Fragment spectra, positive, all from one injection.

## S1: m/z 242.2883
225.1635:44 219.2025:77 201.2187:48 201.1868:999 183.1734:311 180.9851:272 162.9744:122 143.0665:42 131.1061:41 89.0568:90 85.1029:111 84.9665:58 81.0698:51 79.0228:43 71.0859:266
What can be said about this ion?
No formula scored well. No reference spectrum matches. Observed at 11.5 min.

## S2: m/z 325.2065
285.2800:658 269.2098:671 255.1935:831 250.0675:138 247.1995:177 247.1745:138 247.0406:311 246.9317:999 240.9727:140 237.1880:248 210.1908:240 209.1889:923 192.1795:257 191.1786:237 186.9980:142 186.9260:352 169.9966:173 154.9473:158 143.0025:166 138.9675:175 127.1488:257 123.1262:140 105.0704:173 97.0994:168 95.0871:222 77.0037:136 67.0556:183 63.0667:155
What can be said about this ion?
By mass alone: 127.1488 C9H19+, 105.0704 C8H9+, 67.0556 C5H7+. No formula scored well. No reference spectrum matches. Observed at 10.9 min.

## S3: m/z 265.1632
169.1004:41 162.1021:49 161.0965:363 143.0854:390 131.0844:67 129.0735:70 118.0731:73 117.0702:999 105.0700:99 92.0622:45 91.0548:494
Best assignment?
By mass alone: 117.0702 C9H9+, 105.0700 C8H9+, 91.0548 C7H7+. Often a marker: 91.0548 (benzyl or tropylium); isomers are possible. Ranked ion formulas (unconfirmed): C16H25OS+ (score 0.44, explains 68%). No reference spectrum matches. Observed at 11.4 min.

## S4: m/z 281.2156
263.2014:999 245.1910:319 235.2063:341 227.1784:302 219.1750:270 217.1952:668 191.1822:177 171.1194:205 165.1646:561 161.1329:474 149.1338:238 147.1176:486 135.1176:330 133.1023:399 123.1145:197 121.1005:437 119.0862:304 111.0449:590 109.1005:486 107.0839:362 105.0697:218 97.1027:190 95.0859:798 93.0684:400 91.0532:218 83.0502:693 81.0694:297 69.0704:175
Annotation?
Tentative composition C17H29O3+. Confidence 0.80. Observed at 11.2 min.
Peaks: m/z 69.0704 C5H9+; m/z 81.0694 C6H9+; m/z 83.0502 C5H7O+; m/z 91.0532 C7H7+; m/z 95.0859 C7H11+; m/z 97.1027 C7H13+; m/z 105.0697 C8H9+; m/z 109.1005 C8H13+; m/z 111.0449 C6H7O2+; m/z 119.0862 C9H11+; m/z 121.1005 C9H13+; m/z 133.1023 C10H13+; m/z 135.1176 C10H15+; m/z 147.1176 C11H15+; m/z 149.1338 C11H17+; m/z 161.1329 C12H17+; m/z 165.1646 C12H21+; m/z 217.1952 C16H25+; m/z 219.1750 C15H23O+; m/z 227.1784 C17H23+; m/z 235.2063 C16H27O+; m/z 245.1910 C17H25O+; m/z 263.2014 C17H27O2+

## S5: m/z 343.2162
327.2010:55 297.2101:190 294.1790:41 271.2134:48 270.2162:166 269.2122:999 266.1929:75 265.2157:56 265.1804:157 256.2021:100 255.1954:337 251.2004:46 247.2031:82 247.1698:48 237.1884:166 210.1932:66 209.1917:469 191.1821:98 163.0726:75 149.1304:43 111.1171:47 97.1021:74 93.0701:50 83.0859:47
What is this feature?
Neutral losses: CH2O2 to 297.2101. By mass alone: 97.1021 C7H13+, 93.0701 C7H9+. No formula scored well. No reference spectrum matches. Observed at 11.0 min.

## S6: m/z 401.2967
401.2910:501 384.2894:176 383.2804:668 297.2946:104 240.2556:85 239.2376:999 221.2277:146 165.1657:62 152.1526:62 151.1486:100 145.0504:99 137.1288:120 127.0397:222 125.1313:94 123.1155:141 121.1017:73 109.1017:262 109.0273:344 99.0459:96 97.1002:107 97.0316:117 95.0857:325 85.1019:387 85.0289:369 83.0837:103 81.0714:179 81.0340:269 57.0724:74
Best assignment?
By mass alone: 151.1486 C11H19+, 121.1017 C9H13+, 109.1017 C8H13+, 97.1002 C7H13+, 95.0857 C7H11+, 85.1019 C6H13+, 85.0289 C4H5O2+. No formula scored well. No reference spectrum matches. Observed at 11.0 min.

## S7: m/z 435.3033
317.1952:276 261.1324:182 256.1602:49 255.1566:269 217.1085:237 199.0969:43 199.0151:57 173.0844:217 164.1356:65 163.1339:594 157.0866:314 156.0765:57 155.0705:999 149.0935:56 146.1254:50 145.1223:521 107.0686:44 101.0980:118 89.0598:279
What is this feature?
By mass alone: 163.1339 C8H19O3+, 89.0598 C4H9O2+. Often a marker: 89.0598 (polyethylene glycol unit); isomers are possible. No formula scored well. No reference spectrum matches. Observed at 11.1 min.

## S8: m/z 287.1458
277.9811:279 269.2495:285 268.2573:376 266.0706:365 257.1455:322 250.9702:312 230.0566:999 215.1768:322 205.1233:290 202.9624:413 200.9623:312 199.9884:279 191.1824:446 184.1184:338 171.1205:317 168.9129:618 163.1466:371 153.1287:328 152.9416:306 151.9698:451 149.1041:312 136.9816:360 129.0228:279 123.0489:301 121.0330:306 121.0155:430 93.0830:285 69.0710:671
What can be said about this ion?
By mass alone: 153.1287 C10H17O+, 69.0710 C5H9+. No formula scored well. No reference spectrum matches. Observed at 11.3 min.

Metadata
Acquired on: Maxis II HD Bruker q-TOF
Material: NIH natural products library plate 15
Method: filtering window 3 Da
Study: Filtering window from 0.5 to 10 Da - NIH natural products plate 15
Repository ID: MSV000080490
